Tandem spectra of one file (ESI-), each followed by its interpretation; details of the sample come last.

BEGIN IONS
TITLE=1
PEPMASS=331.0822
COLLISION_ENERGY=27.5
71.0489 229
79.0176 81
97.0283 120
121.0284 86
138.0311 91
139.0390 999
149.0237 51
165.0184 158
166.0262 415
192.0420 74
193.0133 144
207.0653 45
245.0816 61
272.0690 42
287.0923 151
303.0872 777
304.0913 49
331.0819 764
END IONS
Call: Composition C17H15O7-; not identified further.

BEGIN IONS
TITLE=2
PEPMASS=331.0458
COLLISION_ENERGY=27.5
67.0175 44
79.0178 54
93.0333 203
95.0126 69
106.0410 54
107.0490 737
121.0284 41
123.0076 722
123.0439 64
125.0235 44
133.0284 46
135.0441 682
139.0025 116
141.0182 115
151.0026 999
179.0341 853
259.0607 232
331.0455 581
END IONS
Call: Composition C16H11O8-; not identified further.

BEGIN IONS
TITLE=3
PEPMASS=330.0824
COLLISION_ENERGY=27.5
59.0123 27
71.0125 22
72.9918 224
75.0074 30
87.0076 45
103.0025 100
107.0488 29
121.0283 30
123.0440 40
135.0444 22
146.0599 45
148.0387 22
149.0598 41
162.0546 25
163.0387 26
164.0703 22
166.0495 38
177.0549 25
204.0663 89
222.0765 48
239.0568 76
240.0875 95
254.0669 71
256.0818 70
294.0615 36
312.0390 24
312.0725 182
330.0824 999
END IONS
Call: Losses from the precursor: H2O to 312.0725, 2 H2O to 294.0615, C2H2O3 to 256.0818.

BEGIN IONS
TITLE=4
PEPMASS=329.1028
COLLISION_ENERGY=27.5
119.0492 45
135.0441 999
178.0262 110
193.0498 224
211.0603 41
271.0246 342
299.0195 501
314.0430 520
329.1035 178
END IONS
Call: Likely formula C18H18O6 ([M-H]-, ion C18H17O6-).

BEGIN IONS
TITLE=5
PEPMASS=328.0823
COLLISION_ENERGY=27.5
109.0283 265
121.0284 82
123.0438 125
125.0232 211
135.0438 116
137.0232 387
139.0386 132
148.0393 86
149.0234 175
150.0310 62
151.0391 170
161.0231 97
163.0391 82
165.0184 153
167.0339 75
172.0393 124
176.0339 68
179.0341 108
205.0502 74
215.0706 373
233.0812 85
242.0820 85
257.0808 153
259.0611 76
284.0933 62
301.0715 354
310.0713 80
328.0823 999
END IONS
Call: Likely formula C17H15NO6 ([M-H]-, ion C17H14NO6-).

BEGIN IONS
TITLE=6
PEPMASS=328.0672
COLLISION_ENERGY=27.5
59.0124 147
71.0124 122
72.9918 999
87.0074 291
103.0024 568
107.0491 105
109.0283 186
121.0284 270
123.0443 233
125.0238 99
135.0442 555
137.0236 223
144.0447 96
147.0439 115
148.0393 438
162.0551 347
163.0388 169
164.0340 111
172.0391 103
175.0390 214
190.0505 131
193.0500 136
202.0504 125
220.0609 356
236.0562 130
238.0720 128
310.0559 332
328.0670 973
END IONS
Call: Best ion formula, uncertain: C13H14NO9-.

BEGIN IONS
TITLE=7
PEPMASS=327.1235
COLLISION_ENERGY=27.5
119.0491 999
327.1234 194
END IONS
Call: Likely formula C19H20O5 ([M-H]-, ion C19H19O5-).

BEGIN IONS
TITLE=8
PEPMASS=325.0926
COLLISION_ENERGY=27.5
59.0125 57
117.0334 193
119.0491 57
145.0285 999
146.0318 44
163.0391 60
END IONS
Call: Best ion formula, uncertain: C15H17O8-. The call may need more than this one scan.

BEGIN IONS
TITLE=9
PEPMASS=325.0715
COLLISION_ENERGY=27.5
117.0334 281
145.0285 999 C9H5O2-
179.0342 92 C9H7O4-
END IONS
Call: Best ion formula, uncertain: C18H13O6-.

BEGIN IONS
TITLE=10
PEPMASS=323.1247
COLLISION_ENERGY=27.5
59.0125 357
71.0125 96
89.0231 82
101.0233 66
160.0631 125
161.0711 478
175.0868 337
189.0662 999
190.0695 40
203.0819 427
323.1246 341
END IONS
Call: Losses from the precursor: C6H10O5 to 161.0711. Fragments with one fitting formula: 160.0631 C7H6N5-.

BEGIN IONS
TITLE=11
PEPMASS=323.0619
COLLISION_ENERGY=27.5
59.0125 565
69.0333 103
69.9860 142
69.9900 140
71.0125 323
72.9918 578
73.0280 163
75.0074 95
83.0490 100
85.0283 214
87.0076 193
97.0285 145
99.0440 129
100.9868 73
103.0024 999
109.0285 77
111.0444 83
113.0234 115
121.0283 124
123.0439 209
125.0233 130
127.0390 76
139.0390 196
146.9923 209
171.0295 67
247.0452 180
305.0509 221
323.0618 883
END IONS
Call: Best ion formula, uncertain: C11H15O11-.

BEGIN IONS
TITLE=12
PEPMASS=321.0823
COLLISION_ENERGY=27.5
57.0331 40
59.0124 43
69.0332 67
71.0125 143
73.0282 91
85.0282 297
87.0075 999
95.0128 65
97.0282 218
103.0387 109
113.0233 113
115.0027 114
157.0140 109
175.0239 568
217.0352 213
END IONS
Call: Best ion formula, uncertain: C12H17O10-. The call may need more than this one scan.

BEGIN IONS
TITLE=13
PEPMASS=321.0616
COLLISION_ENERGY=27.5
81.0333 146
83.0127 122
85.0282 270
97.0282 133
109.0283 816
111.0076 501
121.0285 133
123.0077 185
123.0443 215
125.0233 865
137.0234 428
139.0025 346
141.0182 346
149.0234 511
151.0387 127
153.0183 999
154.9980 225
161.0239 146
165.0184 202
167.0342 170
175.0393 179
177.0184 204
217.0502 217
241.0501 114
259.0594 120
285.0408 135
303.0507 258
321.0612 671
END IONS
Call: Likely formula C15H14O8 ([M-H]-, ion C15H13O8-).

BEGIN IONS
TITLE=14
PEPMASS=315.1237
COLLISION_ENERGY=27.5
59.0125 59
83.0490 115
93.0334 88
107.0491 42
123.0440 178
133.0286 83 C8H5O2-
149.0232 58
151.0392 420 C8H7O3-
165.0548 184 C9H9O3-
166.0627 166 C9H10O3-•
177.0185 173 C9H5O4-
178.0257 47
179.0334 33
180.0426 44
181.0862 297 C10H13O3-
187.1329 44
193.0498 420 C10H9O4-
194.0550 34
195.0655 82 C10H11O4-
253.0510 33 C15H9O4- (loss of C3H10O)
257.0811 53 C15H13O4- (loss of C3H6O)
267.0661 69 C16H11O4- (loss of C2H8O)
268.0739 206 C16H12O4-•
283.0972 311 C17H15O4- (loss of CH4O)
285.0766 822 C16H13O5- (loss of C2H6)
286.0802 57
300.0999 87 C17H16O5-•
315.1237 999 C18H19O5- (precursor)
END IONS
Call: Likely formula C18H20O5 ([M-H]-, ion C18H19O5-).

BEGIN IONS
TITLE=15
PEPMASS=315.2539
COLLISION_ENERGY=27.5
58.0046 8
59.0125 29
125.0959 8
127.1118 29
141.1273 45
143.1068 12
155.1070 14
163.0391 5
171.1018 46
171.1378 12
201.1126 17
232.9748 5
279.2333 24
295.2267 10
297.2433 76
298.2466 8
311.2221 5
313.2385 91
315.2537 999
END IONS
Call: Best ion formula, uncertain: C18H35O4-. The call may need more than this one scan.

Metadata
Species named by the depositors: Cheniella glauca
Instrument: Q Exactive
Study: Reference metabolome of Cheniella glauca, several tissues, redundant spectra removed
